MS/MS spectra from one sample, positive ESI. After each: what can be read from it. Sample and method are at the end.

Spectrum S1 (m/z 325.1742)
minor (≤ 25 %): 110.0748 124.0765 [C7H10NO+] 126.0914 [C7H12NO+] 137.0573 137.0793 139.0083 153.0552 [C8H9O3+] 165.0722 169.1365 182.0796 [C9H12NO3+] 265.1064 [C14H17O5+ (loss of C2H8N2)] 323.1464
major (> 25 %): 136.0752 [C8H10NO+] 164.0705 [C9H10NO2+]
Assignment: Ion formula probably C16H25N2O5+. The call may need more than this one scan. Confidence 0.66. Retention time: 222 s.

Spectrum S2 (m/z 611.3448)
minor (≤ 25 %): 142.0845 166.0853 [C9H12NO2+] 180.1044 323.1467 344.1731 [C22H22N3O+] 346.1844 484.2430 487.2616 [C30H35N2O4+] 609.3232
major (> 25 %): 345.1792 470.2655 471.2676 486.2613 611.3438 [precursor]
Assignment: Ion formula probably C33H47N4O7+. Confidence 0.64. Retention time: 260 s.

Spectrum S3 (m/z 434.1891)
minor (≤ 25 %): 112.0389 [C5H6NO2+] 127.0865 [C6H11N2O+] 159.0603 240.1724 [C12H22N3O2+] 272.1412 289.1685 [C12H25N4O2S+] 306.1325 [C12H24N3O2S2+] 374.1636 [C15H28N5O2S2+ (loss of C2H4O2)] 392.1792 [C15H30N5O3S2+ (loss of C2H2O)] 416.1801 [C17H30N5O3S2+ (loss of H2O)]
major (> 25 %): 169.0973 [C8H13N2O2+] 201.0701 323.1587 [C12H27N4O2S2+] 434.1895 [precursor]
Assignment: C17H32N5O4S2+; most likely C17H31N5O4S2 as [M+H]+. No structure assigned. This scan alone may not settle the call. Confidence 0.81. Retention time: 26 s.

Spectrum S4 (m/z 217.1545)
minor (≤ 25 %): 77.0375 [C6H5+] 81.0713 [C6H9+] 84.0803 [C5H10N+] 106.0644 [C7H8N+] 109.1016 [C8H13+] 116.0707 [C5H10NO2+] 123.0431 123.0811 132.0725 138.1026 160.0749 184.1051
major (> 25 %): 72.0797 [C4H10N+]
Assignment: C10H21N2O3+; most likely C10H20N2O3 as [M+H]+. No structure assigned. Likely class: Carboxylic acids and derivatives. Confidence 0.90. Retention time: 26 s.
Chance of each structure for C10H20N2O3 [M+H]+: Valylvaline, CC(C)C(N)C(=O)NC(C(=O)O)C(C)C 0.16; none of these 0.84

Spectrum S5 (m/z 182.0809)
minor (≤ 25 %): 84.0804 [C5H10N+ (loss of C4H2O3)] 92.0498 [C6H6N+ (loss of C3H6O3)] 107.0472 [C7H7O+ (loss of C2H5NO2)] 112.0867 113.9628 166.0479 [C8H8NO3+ (loss of CH4)] 180.1031
major (> 25 %): 91.0535 [C7H7+ (loss of C2H5NO3)] 95.0589 119.0474 [C8H7O+ (loss of CH5NO2)] 123.0445 123.0789 136.0748 [C8H10NO+ (loss of CH2O2)] 148.0398 [C8H6NO2+ (loss of CH6O)]
Assignment: Tentatively Tyrosine, NC(Cc1ccc(O)cc1)C(=O)O or a related isomer (C9H11NO3, [M+H]+). Confidence 0.58. Retention time: 22 s.
Chance of each structure for C9H11NO3 [M+H]+: Tyrosine, NC(Cc1ccc(O)cc1)C(=O)O 0.32; none of these 0.68

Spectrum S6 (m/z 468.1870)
minor (≤ 25 %): 98.0600 [C5H8NO+] 206.0816 [C11H12NO3+] 209.0779 237.1096 264.1165 267.1156 287.1373 [C16H19N2O3+] 289.1275 [C14H17N4O3+] 342.1528 [C17H20N5O3+] 344.1552 360.1646 [C17H22N5O4+]
major (> 25 %): 263.1137 [C12H15N4O3+] 450.1770 [C23H24N5O5+ (loss of H2O)] 468.1866 [precursor]
Assignment: Tentatively COc1cc2nc(N3CCN(C(=O)C4COc5ccccc5O4)C(O)C3)nc(N)c2cc1OC or a related isomer (C23H25N5O6, [M+H]+). Confidence 0.50. Retention time: 247 s.
Chance of each structure for C23H25N5O6 [M+H]+: COc1cc2nc(N3CCN(C(=O)C4COc5ccccc5O4)C(O)C3)nc(N)c2cc1OC 0.40; COc1cc2c(N)nc(N3CCN(C(=O)C4COc5ccccc5O4)CC3)nc2c(O)c1OC (in silico) 0.04; none of these 0.56

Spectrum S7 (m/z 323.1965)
minor (≤ 25 %): 95.0842 [C7H11+] 120.0816 124.0751 [C7H10NO+] 138.0912 [C8H12NO+] 150.0900 [C9H12NO+] 156.1029 [C8H14NO2+] 166.0859 [C9H12NO2+] 169.1048 181.1020 [C14H13+] 232.1322 [C14H18NO2+ (loss of C3H9NO2)] 245.1646 [C15H21N2O+ (loss of C2H6O3)]
major (> 25 %): 108.0798 [C7H10N+] 168.1018 [C9H14NO2+] 180.1018 [C10H14NO2+]
Assignment: Ion formula probably C17H27N2O4+. Confidence 0.64. Retention time: 254 s.

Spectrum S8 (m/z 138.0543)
minor (≤ 25 %): 82.0396 91.0549 92.0236 95.0612 96.0437 [C5H6NO+ (loss of C2H2O)] 120.0201
major (> 25 %): 78.0335 [C5H4N+ (loss of C2H4O2)] 93.0446 94.0396 94.0643 [C6H8N+ (loss of CO2)] 110.0345 119.0343 121.0393 138.0537 [precursor]
Assignment: The ion is C7H8NO2+. This scan alone may not settle the call. Confidence 0.92. Retention time: 17 s.

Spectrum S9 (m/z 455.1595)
minor (≤ 25 %): 180.0807 [C13H10N+] 190.0643 192.0758 206.0836 208.0951 209.0793 223.0866 235.0974 258.1009 294.1035 311.1275 347.1070 [C20H16ClN4+] 375.1133 [C20H16ClN6+ (loss of C2H8O3)]
major (> 25 %): 207.0912
Assignment: C22H24ClN6O3+; most likely C22H23ClN6O3 as [M+H]+. No structure assigned. Likely class: Azoles. Confidence 0.86. Retention time: 260 s.
Chance of each structure for C22H23ClN6O3 [M+H]+: CC(O)CC(O)c1nc(Cl)c(CO)n1Cc1ccc(-c2ccccc2-c2nn[nH]n2)cc1 (in silico) 0.17; none of these 0.83

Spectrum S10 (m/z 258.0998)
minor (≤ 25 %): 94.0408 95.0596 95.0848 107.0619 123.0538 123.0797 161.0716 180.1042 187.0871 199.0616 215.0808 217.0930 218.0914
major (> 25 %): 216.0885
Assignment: Mass differences fit C2H2O to 216.0885. Retention time: 237 s.

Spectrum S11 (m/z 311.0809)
minor (≤ 25 %): 92.0488 [C6H6N+] 127.0494 141.0523 154.0609 [C6H8N3O2+] 155.0682 157.0788 173.0580 218.0233 [C6H8N3O4S+ (loss of C6H7N)] 230.0800 245.1027 [C12H13N4O2+ (loss of H2O2S)] 311.0806 [precursor]
major (> 25 %): 108.0439 [C6H6NO+] 156.0108 [C6H6NO2S+] 156.0762 [C6H10N3O2+]
Assignment: Likely Sulfadimethoxine, COc1cc(NS(=O)(=O)c2ccc(N)cc2)nc(OC)n1 (C12H14N4O4S, [M+H]+). Likely class: Benzene and substituted derivatives. Confidence 0.79. Retention time: 263 s.
Chance of each structure for C12H14N4O4S [M+H]+: Sulfadimethoxine, COc1cc(NS(=O)(=O)c2ccc(N)cc2)nc(OC)n1 0.79; sulphamoprine, COc1cc(OC)nc(NS(=O)(=O)c2ccc(N)cc2)n1 0.09; Sulfadoxine, COc1ncnc(NS(=O)(=O)c2ccc(N)cc2)c1OC 0.05; none of these 0.07

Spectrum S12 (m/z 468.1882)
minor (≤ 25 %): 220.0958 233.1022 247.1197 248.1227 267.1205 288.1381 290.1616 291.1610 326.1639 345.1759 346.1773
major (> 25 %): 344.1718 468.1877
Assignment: Tentatively COc1cc2nc(N3CCN(C(=O)C4COc5ccc(O)cc5O4)CC3)nc(N)c2cc1OC or a related isomer (C23H25N5O6, [M+H]+). Likely class: Diazinanes. This scan alone may not settle the call. Confidence 0.51. Retention time: 250 s.
Chance of each structure for C23H25N5O6 [M+H]+: COc1cc2nc(N3CCN(C(=O)C4COc5ccc(O)cc5O4)CC3)nc(N)c2cc1OC 0.15; COc1cc2nc(N3CCN(C(=O)C4COc5cc(O)ccc5O4)CC3)nc(N)c2cc1OC 0.14; none of these 0.71

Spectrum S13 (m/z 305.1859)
minor (≤ 25 %): 108.0823 109.0630 [C7H9O+] 111.0443 [C6H7O2+] 120.0782 124.0756 [C7H10NO+] 138.0892 [C8H12NO+] 139.0061 153.0545 [C8H9O3+] 162.0580 181.1056 201.1286 [C14H17O+] 245.1661 [C15H21N2O+ (loss of C2H4O2)] 246.1676
major (> 25 %): 180.1014 [C10H14NO2+]
Assignment: The ion is C17H25N2O3+. This scan alone may not settle the call. Confidence 0.96. Retention time: 247 s.

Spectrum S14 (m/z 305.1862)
minor (≤ 25 %): 83.0853 [C6H11+] 110.0967 [C7H12N+] 120.0793 [C8H10N+] 123.0797 126.0914 [C7H12NO+] 138.0904 [C8H12NO+] 162.0919 [C10H12NO+] 166.0867 [C9H12NO2+] 181.1054 243.0656 243.1131 [C14H15N2O2+ (loss of C3H10O)] 244.0977 303.1336
major (> 25 %): 180.1011 [C10H14NO2+]
Assignment: The ion is C17H25N2O3+. This scan alone may not settle the call. Confidence 0.96. Retention time: 246 s.

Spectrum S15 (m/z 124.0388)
minor (≤ 25 %): 79.0406 81.0555 96.0449 [C5H6NO+ (loss of CO)] 106.0302
major (> 25 %): 78.0334 [C5H4N+ (loss of CH2O2)] 80.0490 [C5H6N+ (loss of CO2)] 124.0397 [precursor]
Assignment: Likely nicotinic acid, O=C(O)c1cccnc1 (C6H5NO2, [M+H]+). Likely class: Pyridines and derivatives. Confidence 0.89. Retention time: 18 s.
Chance of each structure for C6H5NO2 [M+H]+: nicotinic acid, O=C(O)c1cccnc1 0.89; none of these 0.11

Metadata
Organism listed for the study: Homo sapiens
Instrument: maXis
Method: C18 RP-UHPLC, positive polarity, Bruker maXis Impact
Extract: ethanol
Title: CIAO C18-LC-MS/MS Positive Polarity
